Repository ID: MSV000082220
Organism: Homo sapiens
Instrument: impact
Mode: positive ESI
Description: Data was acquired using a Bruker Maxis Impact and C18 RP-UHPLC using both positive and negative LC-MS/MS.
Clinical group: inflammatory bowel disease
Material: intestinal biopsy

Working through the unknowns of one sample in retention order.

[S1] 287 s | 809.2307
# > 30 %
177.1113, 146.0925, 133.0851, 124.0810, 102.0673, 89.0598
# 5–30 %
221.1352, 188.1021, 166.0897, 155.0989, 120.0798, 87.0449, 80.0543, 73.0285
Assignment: Small ions: 133.0851 C6H13O3+, 120.0798 C8H10N+, 89.0598 C4H9O2+, 73.0285 C3H5O2+. Commonly read as 133.0851 (polyethylene glycol unit), 120.0798 (phenylalanine immonium), 89.0598 (polyethylene glycol unit), though other structures fit.

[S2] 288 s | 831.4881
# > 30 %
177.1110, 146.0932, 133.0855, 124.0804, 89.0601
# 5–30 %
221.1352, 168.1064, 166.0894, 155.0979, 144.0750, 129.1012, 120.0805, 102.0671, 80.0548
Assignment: Small ions: 133.0855 C6H13O3+, 129.1012 C6H13N2O+, 120.0805 C8H10N+. Commonly read as 133.0855 (polyethylene glycol unit), 120.0805 (phenylalanine immonium), though other structures fit.

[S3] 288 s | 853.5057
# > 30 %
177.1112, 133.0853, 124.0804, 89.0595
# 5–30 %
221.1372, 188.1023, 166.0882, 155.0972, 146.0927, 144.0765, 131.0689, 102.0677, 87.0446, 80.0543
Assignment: Small ions: 144.0765 C5H10N3O2+, 133.0853 C6H13O3+, 89.0595 C4H9O2+. Commonly read as 133.0853 (polyethylene glycol unit), 89.0595 (polyethylene glycol unit), though other structures fit.

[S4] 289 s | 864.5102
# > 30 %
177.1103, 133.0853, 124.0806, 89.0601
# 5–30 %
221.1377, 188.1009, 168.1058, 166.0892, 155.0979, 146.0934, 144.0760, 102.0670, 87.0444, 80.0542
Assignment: Small ions: 144.0760 C5H10N3O2+, 133.0853 C6H13O3+. Commonly read as 133.0853 (polyethylene glycol unit), though other structures fit.

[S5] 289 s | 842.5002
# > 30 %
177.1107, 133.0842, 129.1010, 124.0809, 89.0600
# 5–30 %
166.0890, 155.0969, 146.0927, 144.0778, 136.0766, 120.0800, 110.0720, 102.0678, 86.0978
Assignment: Small ions: 120.0800 C8H10N+. Commonly read as 120.0800 (phenylalanine immonium), though other structures fit.

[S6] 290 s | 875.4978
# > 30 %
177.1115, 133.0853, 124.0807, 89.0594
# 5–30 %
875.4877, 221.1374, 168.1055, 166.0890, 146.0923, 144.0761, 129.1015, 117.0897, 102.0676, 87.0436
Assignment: Small ions: 146.0923 C5H12N3O2+, 144.0761 C5H10N3O2+, 133.0853 C6H13O3+, 129.1015 C6H13N2O+, 89.0594 C4H9O2+, 87.0436 C4H7O2+. Commonly read as 133.0853 (polyethylene glycol unit), 89.0594 (polyethylene glycol unit), though other structures fit.

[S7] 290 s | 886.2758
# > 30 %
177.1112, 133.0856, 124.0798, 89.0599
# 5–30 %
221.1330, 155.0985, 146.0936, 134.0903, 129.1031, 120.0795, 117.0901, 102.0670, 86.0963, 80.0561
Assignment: Small ions: 133.0856 C6H13O3+, 117.0901 C6H13O2+, 89.0599 C4H9O2+, 86.0963 C5H12N+. Commonly read as 133.0856 (polyethylene glycol unit), 89.0599 (polyethylene glycol unit), though other structures fit.

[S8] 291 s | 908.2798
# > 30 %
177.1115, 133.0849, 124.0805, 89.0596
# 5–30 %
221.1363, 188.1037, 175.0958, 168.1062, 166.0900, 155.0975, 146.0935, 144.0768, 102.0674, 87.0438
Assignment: Small ions: 133.0849 C6H13O3+, 89.0596 C4H9O2+, 87.0438 C4H7O2+. Commonly read as 133.0849 (polyethylene glycol unit), 89.0596 (polyethylene glycol unit), though other structures fit.

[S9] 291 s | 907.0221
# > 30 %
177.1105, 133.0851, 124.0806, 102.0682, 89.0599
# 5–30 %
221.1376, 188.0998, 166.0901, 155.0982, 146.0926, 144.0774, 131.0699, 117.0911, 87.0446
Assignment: Small ions: 133.0851 C6H13O3+, 131.0699 C6H11O3+. Commonly read as 133.0851 (polyethylene glycol unit), though other structures fit.

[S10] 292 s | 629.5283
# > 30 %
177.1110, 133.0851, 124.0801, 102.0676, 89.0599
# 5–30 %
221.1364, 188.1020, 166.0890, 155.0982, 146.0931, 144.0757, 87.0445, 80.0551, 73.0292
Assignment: Small ions: 144.0757 C5H10N3O2+, 133.0851 C6H13O3+. Commonly read as 133.0851 (polyethylene glycol unit), though other structures fit.

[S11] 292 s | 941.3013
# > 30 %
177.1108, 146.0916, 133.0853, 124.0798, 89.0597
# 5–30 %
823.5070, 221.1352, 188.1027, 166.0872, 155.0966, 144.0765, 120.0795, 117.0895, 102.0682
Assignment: Small ions: 146.0916 C5H12N3O2+, 144.0765 C5H10N3O2+, 133.0853 C6H13O3+, 89.0597 C4H9O2+. Commonly read as 133.0853 (polyethylene glycol unit), 89.0597 (polyethylene glycol unit), though other structures fit.

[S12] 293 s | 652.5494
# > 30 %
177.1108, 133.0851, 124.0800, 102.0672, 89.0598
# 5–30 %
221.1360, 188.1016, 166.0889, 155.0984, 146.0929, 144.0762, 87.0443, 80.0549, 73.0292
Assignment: Small ions: 144.0762 C5H10N3O2+, 133.0851 C6H13O3+, 89.0598 C4H9O2+. Commonly read as 133.0851 (polyethylene glycol unit), 89.0598 (polyethylene glycol unit), though other structures fit.

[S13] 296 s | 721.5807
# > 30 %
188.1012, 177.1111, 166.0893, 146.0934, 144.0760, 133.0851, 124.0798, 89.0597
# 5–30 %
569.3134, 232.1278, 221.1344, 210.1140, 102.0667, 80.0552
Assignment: Small ions: 144.0760 C5H10N3O2+, 133.0851 C6H13O3+, 89.0597 C4H9O2+. Commonly read as 133.0851 (polyethylene glycol unit), 89.0597 (polyethylene glycol unit), though other structures fit.

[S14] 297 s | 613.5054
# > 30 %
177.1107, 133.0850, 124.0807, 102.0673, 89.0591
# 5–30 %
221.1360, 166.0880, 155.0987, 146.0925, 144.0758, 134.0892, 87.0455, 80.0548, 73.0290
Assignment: Small ions: 144.0758 C5H10N3O2+, 133.0850 C6H13O3+, 89.0591 C4H9O2+. Commonly read as 133.0850 (polyethylene glycol unit), 89.0591 (polyethylene glycol unit), though other structures fit.

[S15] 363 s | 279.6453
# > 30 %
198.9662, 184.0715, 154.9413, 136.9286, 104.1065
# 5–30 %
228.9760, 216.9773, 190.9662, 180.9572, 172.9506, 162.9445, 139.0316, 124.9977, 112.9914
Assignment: Unassigned.

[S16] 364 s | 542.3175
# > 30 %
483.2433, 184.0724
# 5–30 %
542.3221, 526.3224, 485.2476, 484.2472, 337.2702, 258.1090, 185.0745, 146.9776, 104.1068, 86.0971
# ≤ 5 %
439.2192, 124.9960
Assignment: Composition C26H50NNaO7P+; not identified further.

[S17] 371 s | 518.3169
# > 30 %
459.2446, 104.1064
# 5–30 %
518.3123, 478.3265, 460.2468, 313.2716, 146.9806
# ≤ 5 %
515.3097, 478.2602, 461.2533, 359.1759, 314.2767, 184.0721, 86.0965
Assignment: Composition C24H50NNaO7P+; not identified further.

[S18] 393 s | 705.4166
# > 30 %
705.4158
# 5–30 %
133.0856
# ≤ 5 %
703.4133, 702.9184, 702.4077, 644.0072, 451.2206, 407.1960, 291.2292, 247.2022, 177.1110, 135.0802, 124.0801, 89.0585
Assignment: Small ions: 135.0802 C9H11O+, 133.0856 C6H13O3+. Commonly read as 133.0856 (polyethylene glycol unit), though other structures fit.

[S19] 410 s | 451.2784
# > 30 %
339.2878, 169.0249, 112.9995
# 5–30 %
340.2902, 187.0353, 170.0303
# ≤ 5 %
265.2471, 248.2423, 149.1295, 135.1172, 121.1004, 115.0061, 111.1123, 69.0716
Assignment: Tentatively CCCCCCCCC=CCCCCCCCC(=O)OCC(O)COP(=O)(O)OC or a related isomer (C22H43O7P, [M+H]+). Likely class: Glycerophospholipids.
Annotated peaks: 112.9995 CH6O4P+; 121.1004 C9H13+; 135.1172 C10H15+; 169.0249 C4H10O5P+; 187.0353 C4H12O6P+; 339.2878 C21H39O3+
Chance of each structure for C22H43O7P [M+H]+: CCCCCCCCC=CCCCCCCCC(=O)OCC(O)COP(=O)(O)OC, p=61%; CCCCCCCCC=CCCCCCCCC(=O)OC(CO)COP(=O)(O)OC, p=8%; something else, p=31%

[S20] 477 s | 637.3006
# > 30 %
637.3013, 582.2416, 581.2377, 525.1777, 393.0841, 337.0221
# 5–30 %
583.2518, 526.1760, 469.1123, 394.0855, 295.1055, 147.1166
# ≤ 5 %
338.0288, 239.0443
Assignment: Ion formula probably C33H51O8P2+.

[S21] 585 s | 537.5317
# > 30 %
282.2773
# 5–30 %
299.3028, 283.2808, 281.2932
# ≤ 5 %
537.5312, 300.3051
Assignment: Tentatively N-[2-(hexadecanoylamino)ethyl]hexadecanamide, CCCCCCCCCCCCCCCC(=O)NCCNC(=O)CCCCCCCCCCCCCCC or a related isomer (C34H68N2O2, [M+H]+). Likely class: Fatty Acyls.
Annotated peaks: 281.2932 C18H37N2+; 282.2773 C18H36NO+; 537.5312 C34H69N2O2+ (precursor)
Chance of each structure for C34H68N2O2 [M+H]+: N-[2-(hexadecanoylamino)ethyl]hexadecanamide, CCCCCCCCCCCCCCCC(=O)NCCNC(=O)CCCCCCCCCCCCCCC, p=68%; something else, p=32%

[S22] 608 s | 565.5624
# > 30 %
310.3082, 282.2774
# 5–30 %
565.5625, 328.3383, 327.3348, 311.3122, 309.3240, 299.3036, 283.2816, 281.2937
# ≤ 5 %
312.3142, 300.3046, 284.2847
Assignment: Likely N-[2-(hexadecanoylamino)ethyl]octadecanamide, CCCCCCCCCCCCCCCCCC(=O)NCCNC(=O)CCCCCCCCCCCCCCC or a close isomer (C36H72N2O2, [M+H]+). Likely class: Fatty Acyls.
Annotated peaks: 281.2937 C18H37N2+; 282.2774 C18H36NO+; 299.3036 C18H39N2O+; 310.3082 C20H40NO+; 327.3348 C20H43N2O+; 565.5625 C36H73N2O2+ (precursor)
Chance of each structure for C36H72N2O2 [M+H]+: N-[2-(hexadecanoylamino)ethyl]octadecanamide, CCCCCCCCCCCCCCCCCC(=O)NCCNC(=O)CCCCCCCCCCCCCCC, p=73%; something else, p=27%

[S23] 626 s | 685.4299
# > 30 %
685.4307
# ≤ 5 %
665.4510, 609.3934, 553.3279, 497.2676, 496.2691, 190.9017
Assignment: Ion formula probably C42H63NaO4P+. Another ion of the same compound would help confirm this.

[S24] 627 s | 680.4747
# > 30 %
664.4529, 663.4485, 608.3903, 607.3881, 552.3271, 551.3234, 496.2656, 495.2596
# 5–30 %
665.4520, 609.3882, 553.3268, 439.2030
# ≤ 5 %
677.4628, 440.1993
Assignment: Ion formula probably C42H67NO4P+. A better scan would help confirm this.

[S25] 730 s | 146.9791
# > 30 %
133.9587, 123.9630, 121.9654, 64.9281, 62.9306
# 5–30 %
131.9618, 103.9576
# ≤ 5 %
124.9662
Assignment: Reads as inorganic or metal-containing ion.

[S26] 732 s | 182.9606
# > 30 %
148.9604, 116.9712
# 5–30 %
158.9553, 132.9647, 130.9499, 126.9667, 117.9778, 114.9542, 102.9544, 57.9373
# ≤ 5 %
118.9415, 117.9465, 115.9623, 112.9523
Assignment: Reads as inorganic or metal-containing ion.

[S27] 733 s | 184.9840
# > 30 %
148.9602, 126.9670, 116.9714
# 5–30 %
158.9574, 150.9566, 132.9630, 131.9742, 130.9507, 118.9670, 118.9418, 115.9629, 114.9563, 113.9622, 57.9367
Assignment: Reads as inorganic or metal-containing ion.

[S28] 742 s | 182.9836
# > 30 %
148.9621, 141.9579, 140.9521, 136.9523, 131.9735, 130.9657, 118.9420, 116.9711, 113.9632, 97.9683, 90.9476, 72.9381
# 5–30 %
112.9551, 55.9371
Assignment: Reads as inorganic or metal-containing ion.
